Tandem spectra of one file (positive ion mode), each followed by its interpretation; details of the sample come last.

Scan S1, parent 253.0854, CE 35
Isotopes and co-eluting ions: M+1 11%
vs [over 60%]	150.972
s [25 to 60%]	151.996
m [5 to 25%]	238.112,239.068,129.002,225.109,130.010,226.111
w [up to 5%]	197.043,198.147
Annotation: Composition C16H13O3+; not identified further. This scan alone may not settle the call. tR 73.6 min.

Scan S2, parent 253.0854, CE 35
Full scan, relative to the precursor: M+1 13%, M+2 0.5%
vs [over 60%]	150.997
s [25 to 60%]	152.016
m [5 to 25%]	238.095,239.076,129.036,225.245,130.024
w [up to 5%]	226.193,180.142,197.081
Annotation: Composition C16H13O3+; not identified further. This scan alone may not settle the call. tR 73.7 min.

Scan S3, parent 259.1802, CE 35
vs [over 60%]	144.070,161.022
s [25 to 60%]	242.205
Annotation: Composition C16H23N2O+; not identified further. This scan alone may not settle the call. Much of the strong signal is not assigned to this ion. The spectrum may be mixed. tR 73.7 min.

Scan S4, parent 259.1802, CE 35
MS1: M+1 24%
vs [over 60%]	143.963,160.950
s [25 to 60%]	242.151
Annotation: Composition C16H23N2O+; not identified further. This scan alone may not settle the call. Much of the strong signal is not assigned to this ion. tR 73.7 min.

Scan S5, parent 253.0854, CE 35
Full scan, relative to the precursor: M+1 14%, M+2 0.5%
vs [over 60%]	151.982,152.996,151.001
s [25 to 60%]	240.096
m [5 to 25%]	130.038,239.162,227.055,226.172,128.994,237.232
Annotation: Composition C16H13O3+; not identified further. This scan alone may not settle the call. Much of the strong signal is not assigned to this ion. tR 73.8 min.

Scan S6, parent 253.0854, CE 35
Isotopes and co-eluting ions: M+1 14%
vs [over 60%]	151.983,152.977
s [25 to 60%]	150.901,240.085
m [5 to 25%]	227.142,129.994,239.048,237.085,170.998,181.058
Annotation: Composition C16H13O3+; not identified further. This scan alone may not settle the call. Much of the strong signal is not assigned to this ion. tR 73.8 min.

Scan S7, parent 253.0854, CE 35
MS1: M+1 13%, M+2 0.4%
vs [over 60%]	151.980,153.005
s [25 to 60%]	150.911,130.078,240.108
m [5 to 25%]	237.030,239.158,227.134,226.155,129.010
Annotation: Composition C16H13O3+; not identified further. This scan alone may not settle the call. Much of the strong signal is not assigned to this ion. tR 73.8 min.

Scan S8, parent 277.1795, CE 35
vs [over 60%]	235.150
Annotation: Tentative composition C17H25O3+. This scan alone may not settle the call. Much of the strong signal is not assigned to this ion. tR 73.9 min.

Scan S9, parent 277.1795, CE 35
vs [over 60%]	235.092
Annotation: Tentative composition C17H25O3+. This scan alone may not settle the call. Much of the strong signal is not assigned to this ion. tR 74.0 min.

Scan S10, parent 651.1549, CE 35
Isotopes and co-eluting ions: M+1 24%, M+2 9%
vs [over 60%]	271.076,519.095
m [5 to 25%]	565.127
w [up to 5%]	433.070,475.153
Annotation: Composition C29H31O17+; not identified further. This scan alone may not settle the call. tR 74.1 min.
Peak formulas, by exact mass: 271.076: C19H11O2+

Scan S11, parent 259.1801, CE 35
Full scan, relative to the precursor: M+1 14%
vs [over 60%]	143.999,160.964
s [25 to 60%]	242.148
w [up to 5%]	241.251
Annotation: Composition C16H23N2O+; not identified further. This scan alone may not settle the call. Much of the strong signal is not assigned to this ion. tR 74.1 min.

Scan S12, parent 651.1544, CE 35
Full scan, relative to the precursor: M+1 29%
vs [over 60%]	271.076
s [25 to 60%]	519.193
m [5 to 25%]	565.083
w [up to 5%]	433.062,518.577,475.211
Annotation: Composition C29H31O17+; not identified further. This scan alone may not settle the call. tR 74.1 min.
Peak formulas, by exact mass: 271.076: C19H11O2+; 433.062: C16H17O14+; 565.083: C24H21O16+ loss of C5H10O

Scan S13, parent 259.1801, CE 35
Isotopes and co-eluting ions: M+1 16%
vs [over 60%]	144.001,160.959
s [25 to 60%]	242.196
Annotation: Composition C16H23N2O+; not identified further. This scan alone may not settle the call. Much of the strong signal is not assigned to this ion. tR 74.1 min.

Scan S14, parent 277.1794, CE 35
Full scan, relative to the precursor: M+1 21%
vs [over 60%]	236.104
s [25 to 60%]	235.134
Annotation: Tentative composition C17H25O3+. This scan alone may not settle the call. Much of the strong signal is not assigned to this ion. tR 74.1 min.

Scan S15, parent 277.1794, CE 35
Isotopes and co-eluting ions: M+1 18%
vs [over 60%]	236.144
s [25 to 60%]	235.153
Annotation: Tentative composition C17H25O3+. This scan alone may not settle the call. Much of the strong signal is not assigned to this ion. tR 74.2 min.

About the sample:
Listed for the study as a whole: Petroselinum crispum, blank sample
Mass spectrometer: LTQ-FT (Thermo Fisher Scientific)
This injection: cultivar: Paramount; tissue: shoot; treatment: greenhouse grown; organism: Petroselinum crispum
Title: LC-MS analysis of parsley
Repository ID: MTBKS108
